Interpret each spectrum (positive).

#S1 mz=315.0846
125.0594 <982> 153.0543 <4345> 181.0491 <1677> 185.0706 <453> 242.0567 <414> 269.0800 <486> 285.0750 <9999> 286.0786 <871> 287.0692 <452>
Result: Best ion formula, uncertain: C17H15O6+. May be an in-source fragment. Estimated probability 0.72. Retention 4.1 min.
Peak assignments: 125.0594 = C7H9O2+; 153.0543 = C8H9O3+; 181.0491 = C9H9O4+; 269.0800 = C16H13O4+ (loss of CH2O2); 285.0750 = C16H13O5+ (loss of CH2O)

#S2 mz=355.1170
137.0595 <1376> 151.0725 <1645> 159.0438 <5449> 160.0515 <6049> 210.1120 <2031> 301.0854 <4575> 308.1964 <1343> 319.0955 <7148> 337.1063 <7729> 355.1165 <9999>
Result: Precursor loses H2O to 337.1063, 2 H2O to 319.0955, 3 H2O to 301.0854. Fragments with one fitting formula: 137.0595 C8H9O2+. Ranked ion formulas (unconfirmed): C17H21N2NaO3P+, score 0.10. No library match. Retention 4.0 min.

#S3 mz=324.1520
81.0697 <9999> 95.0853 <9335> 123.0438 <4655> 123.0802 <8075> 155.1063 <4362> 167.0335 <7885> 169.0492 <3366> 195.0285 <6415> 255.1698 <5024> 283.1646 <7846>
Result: Fragments with one fitting formula: 169.0492 C8H9O4+, 155.1063 C9H15O2+, 123.0802 C8H11O+, 123.0438 C7H7O2+, 95.0853 C7H11+, 81.0697 C6H9+. No formula scored well. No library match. Retention 4.2 min.

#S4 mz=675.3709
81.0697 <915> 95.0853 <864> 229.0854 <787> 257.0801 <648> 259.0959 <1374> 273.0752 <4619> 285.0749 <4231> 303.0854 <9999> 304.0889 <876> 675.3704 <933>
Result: Fragments with one fitting formula: 95.0853 C7H11+, 81.0697 C6H9+. No formula scored well. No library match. Retention 6.6 min.

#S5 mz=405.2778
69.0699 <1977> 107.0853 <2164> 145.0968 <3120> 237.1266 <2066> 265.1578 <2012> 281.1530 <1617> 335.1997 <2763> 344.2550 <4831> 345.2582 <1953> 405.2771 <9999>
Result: Best ion formula, uncertain: C28H37O2+. Estimated probability 0.63. Retention 6.6 min.
Peak assignments: 69.0699 = C5H9+; 107.0853 = C8H11+; 237.1266 = C17H17O+; 265.1578 = C19H21O+; 281.1530 = C19H21O2+; 335.1997 = C23H27O2+ (loss of C5H10); 405.2771 = precursor

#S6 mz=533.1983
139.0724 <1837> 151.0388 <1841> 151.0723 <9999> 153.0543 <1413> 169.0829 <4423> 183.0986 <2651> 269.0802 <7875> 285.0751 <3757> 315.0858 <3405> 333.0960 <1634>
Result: Fragments with one fitting formula: 153.0543 C8H9O3+. Ranked ion formulas (unconfirmed): C25H34NaO11+, score 0.31. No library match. Retention 3.7 min.

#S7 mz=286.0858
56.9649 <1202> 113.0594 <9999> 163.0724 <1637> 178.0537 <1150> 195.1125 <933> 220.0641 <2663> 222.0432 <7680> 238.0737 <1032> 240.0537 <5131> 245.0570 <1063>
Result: Fragments with one fitting formula: 113.0594 C6H9O2+. No formula scored well. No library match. Retention 2.9 min.

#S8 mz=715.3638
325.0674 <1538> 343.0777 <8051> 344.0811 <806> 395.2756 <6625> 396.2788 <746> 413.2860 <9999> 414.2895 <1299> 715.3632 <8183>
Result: C37H56NaO12+; most likely C37H56O12 as [M+Na]+. No structure assigned. Likely class: Benzene and substituted derivatives. Estimated probability 0.79. Retention 6.6 min.
Peak assignments: 325.0674 = C16H14NaO6+; 343.0777 = C16H16NaO7+; 395.2756 = C21H40NaO5+; 413.2860 = C21H42NaO6+; 715.3632 = precursor

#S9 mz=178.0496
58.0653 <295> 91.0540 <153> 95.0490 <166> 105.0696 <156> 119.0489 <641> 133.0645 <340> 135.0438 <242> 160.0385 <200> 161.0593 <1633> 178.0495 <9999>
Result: Best ion formula, uncertain: C9H8NO3+. May be an in-source fragment. Retention 3.1 min.

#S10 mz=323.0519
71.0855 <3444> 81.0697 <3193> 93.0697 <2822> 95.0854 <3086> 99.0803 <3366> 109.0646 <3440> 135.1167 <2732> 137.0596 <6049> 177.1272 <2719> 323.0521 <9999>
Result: Best ion formula, uncertain: C16H12NaO6+. This ion alone may not settle the call. Retention 5.1 min.

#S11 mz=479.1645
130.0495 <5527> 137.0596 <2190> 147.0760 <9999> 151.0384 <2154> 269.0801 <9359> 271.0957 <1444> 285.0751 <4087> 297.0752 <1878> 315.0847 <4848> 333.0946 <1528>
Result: Best ion formula, uncertain: C22H27N2O10+. Estimated probability 0.51. Retention 3.2 min.
Peak assignments: 130.0495 = C5H8NO3+; 137.0596 = C8H9O2+; 147.0760 = C5H11N2O3+; 151.0384 = C8H7O3+; 269.0801 = C16H13O4+; 271.0957 = C16H15O4+; 285.0751 = C16H13O5+; 297.0752 = C17H13O5+; 315.0847 = C17H15O6+

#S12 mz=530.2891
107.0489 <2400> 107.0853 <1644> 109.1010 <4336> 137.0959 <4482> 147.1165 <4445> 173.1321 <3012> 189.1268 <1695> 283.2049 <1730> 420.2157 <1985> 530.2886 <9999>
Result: Fragments with one fitting formula: 173.1321 C13H17+, 147.1165 C11H15+, 137.0959 C9H13O+, 109.1010 C8H13+, 107.0853 C8H11+, 107.0489 C7H7O+. No formula scored well. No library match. Retention 7.2 min.

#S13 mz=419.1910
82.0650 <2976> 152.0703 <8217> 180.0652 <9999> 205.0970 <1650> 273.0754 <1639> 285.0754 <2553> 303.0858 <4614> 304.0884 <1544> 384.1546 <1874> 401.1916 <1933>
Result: Precursor loses H2O + NH3 to 384.1546. Fragments with one fitting formula: 152.0703 C8H10NO2+, 82.0650 C5H8N+. Ranked ion formulas (unconfirmed): C20H27N4O6+, score 0.47. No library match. Retention 3.7 min.

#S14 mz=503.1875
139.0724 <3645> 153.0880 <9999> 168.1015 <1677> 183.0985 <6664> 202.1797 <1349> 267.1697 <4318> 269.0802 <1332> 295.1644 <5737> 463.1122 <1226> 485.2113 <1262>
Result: No formula scored well. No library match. Retention 3.8 min.

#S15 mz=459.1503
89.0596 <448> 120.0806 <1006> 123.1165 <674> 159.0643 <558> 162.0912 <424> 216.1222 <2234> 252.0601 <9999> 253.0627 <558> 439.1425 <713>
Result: Fragments with one fitting formula: 123.1165 C9H15+, 120.0806 C8H10N+. No formula scored well. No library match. Retention 2.9 min.

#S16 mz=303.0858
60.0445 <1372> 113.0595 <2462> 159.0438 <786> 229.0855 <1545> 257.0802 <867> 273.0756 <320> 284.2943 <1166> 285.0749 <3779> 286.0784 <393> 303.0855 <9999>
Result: C16H15O6+; most likely C16H14O6 as [M+H]+. No structure assigned. Estimated probability 0.87. Retention 6.4 min.
Peak assignments: 113.0595 = C6H9O2+; 159.0438 = C10H7O2+; 229.0855 = C14H13O3+ (loss of C2H2O3); 257.0802 = C15H13O4+ (loss of CH2O2); 273.0756 = C15H13O5+ (loss of CH2O); 285.0749 = C16H13O5+ (loss of H2O); 303.0855 = precursor

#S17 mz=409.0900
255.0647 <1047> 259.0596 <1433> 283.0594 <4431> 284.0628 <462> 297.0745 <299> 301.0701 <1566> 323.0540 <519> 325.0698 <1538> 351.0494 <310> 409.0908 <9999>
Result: Best ion formula, uncertain: C22H17O8+. This ion alone may not settle the call. Estimated probability 0.60. Retention 4.8 min.
Peak assignments: 255.0647 = C15H11O4+; 259.0596 = C14H11O5+; 283.0594 = C16H11O5+; 297.0745 = C17H13O5+; 301.0701 = C16H13O6+; 323.0540 = C18H11O6+ (loss of C4H6O2); 325.0698 = C18H13O6+ (loss of C4H4O2); 351.0494 = C19H11O7+ (loss of C3H6O); 409.0908 = precursor

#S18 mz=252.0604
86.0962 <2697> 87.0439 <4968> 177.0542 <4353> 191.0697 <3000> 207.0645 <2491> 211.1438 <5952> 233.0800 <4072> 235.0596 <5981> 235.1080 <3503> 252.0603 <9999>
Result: Fragments with one fitting formula: 87.0439 C4H7O2+. No formula scored well. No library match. Retention 2.9 min.

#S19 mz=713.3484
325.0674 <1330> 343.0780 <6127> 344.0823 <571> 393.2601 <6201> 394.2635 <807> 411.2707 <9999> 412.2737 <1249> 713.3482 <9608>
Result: Best ion formula, uncertain: C37H54NaO12+. Estimated probability 0.51. Retention 6.4 min.
Peak assignments: 325.0674 = C16H14NaO6+; 343.0780 = C16H16NaO7+; 393.2601 = C21H38NaO5+; 411.2707 = C21H40NaO6+; 713.3482 = precursor

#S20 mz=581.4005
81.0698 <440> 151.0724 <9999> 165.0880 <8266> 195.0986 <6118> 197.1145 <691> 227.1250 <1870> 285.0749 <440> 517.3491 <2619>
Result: No formula scored well. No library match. Retention 7.3 min.

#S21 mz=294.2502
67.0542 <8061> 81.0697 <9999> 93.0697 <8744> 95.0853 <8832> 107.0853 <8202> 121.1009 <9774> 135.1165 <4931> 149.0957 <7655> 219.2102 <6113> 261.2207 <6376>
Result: Ion formula C19H33O2+; adduct and structure open. The selected precursor is its M+1 isotope peak. Estimated probability 0.95. Retention 6.5 min.

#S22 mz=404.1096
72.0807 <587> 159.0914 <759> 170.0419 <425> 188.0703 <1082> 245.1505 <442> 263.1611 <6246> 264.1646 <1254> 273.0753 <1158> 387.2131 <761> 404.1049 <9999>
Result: Fragments with one fitting formula: 159.0914 C10H11N2+, 72.0807 C4H10N+. No formula scored well. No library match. Retention 3.5 min.

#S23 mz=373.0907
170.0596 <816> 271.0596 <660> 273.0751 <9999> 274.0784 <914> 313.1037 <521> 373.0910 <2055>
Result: C19H17O8+; most likely C19H16O8 as [M+H]+. No structure assigned. Estimated probability 0.83. Retention 3.5 min.
Peak assignments: 271.0596 = C15H11O5+; 273.0751 = C15H13O5+; 373.0910 = precursor

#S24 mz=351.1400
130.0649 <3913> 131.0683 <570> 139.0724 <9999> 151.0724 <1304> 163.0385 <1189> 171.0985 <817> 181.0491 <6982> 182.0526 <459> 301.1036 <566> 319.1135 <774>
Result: Fragments with one fitting formula: 130.0649 C9H8N+. No formula scored well. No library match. Retention 3.2 min.

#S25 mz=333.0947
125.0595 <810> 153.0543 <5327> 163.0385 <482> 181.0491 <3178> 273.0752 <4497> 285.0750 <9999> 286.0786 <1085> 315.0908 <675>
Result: Best ion formula, uncertain: C17H17O7+. Estimated probability 0.51. Retention 4.1 min.
Peak assignments: 125.0595 = C7H9O2+; 153.0543 = C8H9O3+; 163.0385 = C9H7O3+; 181.0491 = C9H9O4+; 273.0752 = C15H13O5+ (loss of C2H4O2); 285.0750 = C16H13O5+ (loss of CH4O2)

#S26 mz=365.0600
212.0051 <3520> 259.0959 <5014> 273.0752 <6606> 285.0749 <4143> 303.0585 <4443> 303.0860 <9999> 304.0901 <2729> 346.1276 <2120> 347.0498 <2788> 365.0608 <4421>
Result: Precursor loses H2O to 347.0498. No formula scored well. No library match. Retention 4.1 min.

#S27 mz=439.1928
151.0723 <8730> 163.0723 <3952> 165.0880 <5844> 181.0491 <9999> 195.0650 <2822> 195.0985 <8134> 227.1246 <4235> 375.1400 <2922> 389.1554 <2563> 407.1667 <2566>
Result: Precursor loses CH4O to 407.1667. Ranked ion formulas (unconfirmed): C20H32NaO9+, score 0.14. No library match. Retention 3.9 min.

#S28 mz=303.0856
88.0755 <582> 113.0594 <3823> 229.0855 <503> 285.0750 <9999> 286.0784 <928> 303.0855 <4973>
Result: C16H15O6+; most likely C16H14O6 as [M+H]+. No structure assigned. Estimated probability 0.86. Retention 6.0 min.
Peak assignments: 113.0594 = C6H9O2+; 229.0855 = C14H13O3+ (loss of C2H2O3); 285.0750 = C16H13O5+ (loss of H2O); 303.0855 = precursor

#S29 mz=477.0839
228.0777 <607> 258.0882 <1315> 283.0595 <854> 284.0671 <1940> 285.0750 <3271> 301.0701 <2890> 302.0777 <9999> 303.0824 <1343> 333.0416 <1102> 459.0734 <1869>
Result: Precursor loses H2O to 459.0734. Ranked ion formulas (unconfirmed): C22H21O10S+, score 0.72. Assuming C22H21O10S+: main product ions: 459.0734 C22H19O9S+, 333.0416 C16H13O6S+, 301.0701 C16H13O6+, 285.0750 C16H13O5+, 283.0595 C16H11O5+. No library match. Retention 4.6 min.

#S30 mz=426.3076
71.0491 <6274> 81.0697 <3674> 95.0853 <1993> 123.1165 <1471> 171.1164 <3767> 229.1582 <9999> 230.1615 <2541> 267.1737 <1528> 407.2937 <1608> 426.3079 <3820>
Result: Best ion formula, uncertain: C28H41O3+. The selected precursor is its M+1 isotope peak. Estimated probability 0.53. Retention 6.6 min.

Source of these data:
Source: Alternaria
Acquired on: Q Exactive
Time: 3 weeks
Material: fungal culture extract
Method: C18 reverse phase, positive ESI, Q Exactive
Extract: ethyl acetate
Project: Chemical and Genetic Fungal Diversity
